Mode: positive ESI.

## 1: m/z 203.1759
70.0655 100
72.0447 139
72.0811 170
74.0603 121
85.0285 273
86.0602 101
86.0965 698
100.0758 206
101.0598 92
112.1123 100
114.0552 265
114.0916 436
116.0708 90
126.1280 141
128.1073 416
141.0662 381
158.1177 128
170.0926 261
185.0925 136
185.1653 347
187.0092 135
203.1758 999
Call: Mass differences fit H2O to 185.1653, C2H7N to 158.1177, C3H9NO2 to 112.1123. Peaks explained: 128.1073 C7H14NO+, 114.0916 C6H12NO+, 86.0965 C5H12N+. Tentative composition C10H23N2O2+. Estimated probability 0.86. Elutes at 21 s.

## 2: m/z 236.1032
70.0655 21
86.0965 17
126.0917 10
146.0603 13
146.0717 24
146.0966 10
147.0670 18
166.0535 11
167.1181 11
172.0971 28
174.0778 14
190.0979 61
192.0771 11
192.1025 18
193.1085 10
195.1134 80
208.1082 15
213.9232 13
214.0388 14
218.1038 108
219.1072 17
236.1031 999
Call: Mass differences fit CO to 208.1082, CH2O2 to 190.0979. Composition C11H14N3O3+; not identified further. A better scan would help confirm this. Elutes at 34 s.

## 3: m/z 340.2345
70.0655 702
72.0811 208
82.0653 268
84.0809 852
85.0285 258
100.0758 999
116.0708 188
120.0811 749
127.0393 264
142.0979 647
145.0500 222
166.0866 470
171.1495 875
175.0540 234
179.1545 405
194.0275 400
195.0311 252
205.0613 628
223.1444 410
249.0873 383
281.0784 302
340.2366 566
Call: Small ions: 171.1495 C9H19N2O+, 100.0758 C5H10NO+, 84.0809 C5H10N+. Ranked ion formulas (unconfirmed): C16H30N5O3+, score 0.15. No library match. Elutes at 30 s.

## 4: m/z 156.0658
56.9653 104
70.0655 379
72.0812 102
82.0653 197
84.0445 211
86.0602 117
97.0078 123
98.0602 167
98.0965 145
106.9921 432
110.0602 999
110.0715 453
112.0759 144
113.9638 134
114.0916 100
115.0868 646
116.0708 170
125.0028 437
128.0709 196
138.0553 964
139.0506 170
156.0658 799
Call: Mass differences fit H2O to 138.0553, CH2O2 to 110.0602, C2H2O3 to 82.0653, C3H2O3 to 70.0655. Ion C7H10NO3+, likely [M+H]+ of C7H9NO3; structure open. Estimated probability 0.72. Elutes at 25 s.

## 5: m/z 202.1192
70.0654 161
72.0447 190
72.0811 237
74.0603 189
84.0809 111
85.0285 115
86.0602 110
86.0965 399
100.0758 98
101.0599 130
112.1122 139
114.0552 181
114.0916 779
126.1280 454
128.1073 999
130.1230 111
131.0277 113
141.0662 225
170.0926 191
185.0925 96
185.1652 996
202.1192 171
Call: Mass differences fit CH4O to 170.0926. Small ions: 128.1073 C7H14NO+, 126.1280 C8H16N+, 114.0916 C6H12NO+. Formula: undetermined. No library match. Elutes at 21 s.

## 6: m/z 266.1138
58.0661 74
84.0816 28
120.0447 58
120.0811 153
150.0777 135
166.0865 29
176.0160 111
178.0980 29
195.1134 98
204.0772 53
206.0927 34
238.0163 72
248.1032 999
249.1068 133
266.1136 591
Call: Mass differences fit H2O to 248.1032. Ion C12H16N3O4+, likely [M+H]+ of C12H15N3O4; structure open. Estimated probability 0.80. Elutes at 31 s.

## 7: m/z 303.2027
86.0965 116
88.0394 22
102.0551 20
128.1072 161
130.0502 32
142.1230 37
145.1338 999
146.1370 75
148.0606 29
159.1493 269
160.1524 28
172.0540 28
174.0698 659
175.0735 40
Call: Small ions: 159.1493 C8H19N2O+, 145.1338 C7H17N2O+, 128.1072 C7H14NO+. Formula: undetermined. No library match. Elutes at 20 s.

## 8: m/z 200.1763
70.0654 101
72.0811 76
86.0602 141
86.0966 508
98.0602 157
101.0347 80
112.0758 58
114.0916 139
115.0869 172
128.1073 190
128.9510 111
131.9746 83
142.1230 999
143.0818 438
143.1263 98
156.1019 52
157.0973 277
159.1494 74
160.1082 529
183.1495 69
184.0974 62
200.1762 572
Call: Tentative composition C10H22N3O+. This ion alone may not settle the call. Estimated probability 0.84. Elutes at 29 s.

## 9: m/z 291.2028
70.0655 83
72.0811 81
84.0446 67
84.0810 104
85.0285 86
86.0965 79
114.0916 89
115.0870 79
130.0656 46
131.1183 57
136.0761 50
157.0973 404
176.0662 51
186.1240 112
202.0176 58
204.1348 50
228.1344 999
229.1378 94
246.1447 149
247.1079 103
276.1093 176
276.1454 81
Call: Mass differences fit C2H7N to 246.1447. Tentative composition C12H27N4O4+. This ion alone may not settle the call. Estimated probability 0.84. Elutes at 36 s.

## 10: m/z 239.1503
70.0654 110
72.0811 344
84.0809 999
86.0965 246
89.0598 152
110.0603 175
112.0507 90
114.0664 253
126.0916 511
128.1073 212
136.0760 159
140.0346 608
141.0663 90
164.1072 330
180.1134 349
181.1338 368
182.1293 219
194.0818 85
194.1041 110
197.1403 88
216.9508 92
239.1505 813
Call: Small ions: 126.0916 C7H12NO+, 84.0809 C5H10N+, 72.0811 C4H10N+. Formula: undetermined. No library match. Elutes at 27 s.

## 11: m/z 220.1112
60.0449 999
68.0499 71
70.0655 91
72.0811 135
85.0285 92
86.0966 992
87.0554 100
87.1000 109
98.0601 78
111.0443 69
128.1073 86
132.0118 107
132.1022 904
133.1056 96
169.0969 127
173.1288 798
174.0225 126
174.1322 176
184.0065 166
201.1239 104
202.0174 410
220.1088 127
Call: Small ions: 132.1022 C6H14NO2+, 86.0966 C5H12N+, 60.0449 C2H6NO+. Ranked ion formulas (unconfirmed): C8H18N3O2S+, score 0.19. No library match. Elutes at 31 s.

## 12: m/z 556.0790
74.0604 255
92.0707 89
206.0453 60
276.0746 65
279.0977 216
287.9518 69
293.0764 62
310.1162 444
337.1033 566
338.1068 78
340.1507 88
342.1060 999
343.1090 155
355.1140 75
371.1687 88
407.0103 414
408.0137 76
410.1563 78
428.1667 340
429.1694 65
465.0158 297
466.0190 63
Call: Mass differences fit C3H9NO2 to 465.0158. Small ions: 92.0707 C3H10NO2+, 74.0604 C3H8NO+. Formula: undetermined. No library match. Elutes at 25 s.

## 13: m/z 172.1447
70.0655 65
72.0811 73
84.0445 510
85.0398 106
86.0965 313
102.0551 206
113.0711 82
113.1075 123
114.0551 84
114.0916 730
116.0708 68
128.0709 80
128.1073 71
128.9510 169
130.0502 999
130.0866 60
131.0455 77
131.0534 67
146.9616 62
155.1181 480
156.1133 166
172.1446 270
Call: Mass differences fit NH3 to 155.1181. Ion C8H18N3O+, likely [M+H]+ of C8H17N3O; structure open. Class: Carboxylic acids and derivatives. Estimated probability 0.82. Elutes at 21 s.

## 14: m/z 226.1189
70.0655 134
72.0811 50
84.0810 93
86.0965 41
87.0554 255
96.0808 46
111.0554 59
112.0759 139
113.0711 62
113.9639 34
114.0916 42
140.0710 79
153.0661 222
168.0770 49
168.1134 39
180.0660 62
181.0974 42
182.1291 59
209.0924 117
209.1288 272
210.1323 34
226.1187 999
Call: Mass differences fit NH3 to 209.0924, CO2 to 182.1291, CH3NO to 181.0974. Composition C10H16N3O3+; not identified further. Estimated probability 0.90. Elutes at 29 s.

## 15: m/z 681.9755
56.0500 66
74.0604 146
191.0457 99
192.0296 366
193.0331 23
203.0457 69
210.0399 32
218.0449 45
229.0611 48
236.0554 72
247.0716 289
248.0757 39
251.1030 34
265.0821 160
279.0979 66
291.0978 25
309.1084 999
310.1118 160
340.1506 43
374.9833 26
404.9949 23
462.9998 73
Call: Small ions: 74.0604 C3H8NO+, 56.0500 C3H6N+. Formula: undetermined. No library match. Elutes at 22 s.

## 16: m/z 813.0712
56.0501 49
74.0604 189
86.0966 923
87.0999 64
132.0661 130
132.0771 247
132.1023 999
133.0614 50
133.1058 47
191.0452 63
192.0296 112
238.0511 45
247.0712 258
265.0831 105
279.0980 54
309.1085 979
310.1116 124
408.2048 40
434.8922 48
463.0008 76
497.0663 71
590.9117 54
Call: Small ions: 132.1023 C6H14NO2+, 86.0966 C5H12N+, 74.0604 C3H8NO+. Formula: undetermined. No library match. Elutes at 23 s.

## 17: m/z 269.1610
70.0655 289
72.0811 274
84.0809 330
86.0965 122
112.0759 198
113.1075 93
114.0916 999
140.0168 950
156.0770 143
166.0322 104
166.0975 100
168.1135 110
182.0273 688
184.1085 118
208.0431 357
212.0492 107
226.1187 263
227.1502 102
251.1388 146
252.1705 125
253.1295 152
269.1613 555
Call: Mass differences fit C2H2O to 227.1502. Tentative composition C12H21N4O3+. Estimated probability 0.57. Elutes at 32 s.

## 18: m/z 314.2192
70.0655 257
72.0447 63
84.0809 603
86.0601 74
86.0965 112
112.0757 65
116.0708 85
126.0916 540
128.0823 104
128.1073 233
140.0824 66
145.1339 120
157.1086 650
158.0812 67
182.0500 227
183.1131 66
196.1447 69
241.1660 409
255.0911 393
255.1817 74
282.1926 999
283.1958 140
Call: Mass differences fit CH4O to 282.1926. Tentative composition C14H28N5O3+. This ion alone may not settle the call. Estimated probability 0.62. Elutes at 38 s.

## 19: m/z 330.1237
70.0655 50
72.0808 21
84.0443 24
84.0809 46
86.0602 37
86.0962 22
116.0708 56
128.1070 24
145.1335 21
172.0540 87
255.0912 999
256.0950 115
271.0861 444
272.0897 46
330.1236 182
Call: Mass differences fit C2H5NO2 to 255.0912. Small ions: 116.0708 C5H10NO2+. Ranked ion formulas (unconfirmed): C11H26NO6P2+, score 0.12. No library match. Elutes at 25 s.

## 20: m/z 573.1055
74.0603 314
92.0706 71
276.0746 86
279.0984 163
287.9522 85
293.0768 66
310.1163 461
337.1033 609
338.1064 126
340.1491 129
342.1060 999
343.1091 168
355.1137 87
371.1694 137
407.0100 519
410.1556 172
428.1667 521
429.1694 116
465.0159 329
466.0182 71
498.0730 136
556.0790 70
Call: Mass differences fit C2H5NO2 to 498.0730. Small ions: 92.0706 C3H10NO2+, 74.0603 C3H8NO+. Formula: undetermined. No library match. Elutes at 25 s.

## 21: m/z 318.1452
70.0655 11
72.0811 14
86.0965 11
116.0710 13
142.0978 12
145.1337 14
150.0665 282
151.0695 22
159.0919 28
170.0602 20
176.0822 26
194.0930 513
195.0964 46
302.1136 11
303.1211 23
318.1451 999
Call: Ion C16H20N3O4+, likely [M+H]+ of C16H19N3O4; structure open. Estimated probability 0.83. Elutes at 37 s.

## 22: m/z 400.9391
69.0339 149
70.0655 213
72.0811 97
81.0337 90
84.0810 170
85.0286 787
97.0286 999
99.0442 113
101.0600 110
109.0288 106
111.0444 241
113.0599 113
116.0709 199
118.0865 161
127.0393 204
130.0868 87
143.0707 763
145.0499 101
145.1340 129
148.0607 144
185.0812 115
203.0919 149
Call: Small ions: 143.0707 C7H11O3+, 97.0286 C5H5O2+, 85.0286 C4H5O2+. Formula: undetermined. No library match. Elutes at 15 s.

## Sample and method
Species: Homo sapiens
Acquired on: Q Exactive
Study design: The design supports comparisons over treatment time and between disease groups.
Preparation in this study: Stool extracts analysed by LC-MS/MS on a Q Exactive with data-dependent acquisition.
Material: feces
Clinical group: Crohn's disease
Time: week 2
Project: Untargeted Metabolomics Samples UCSD
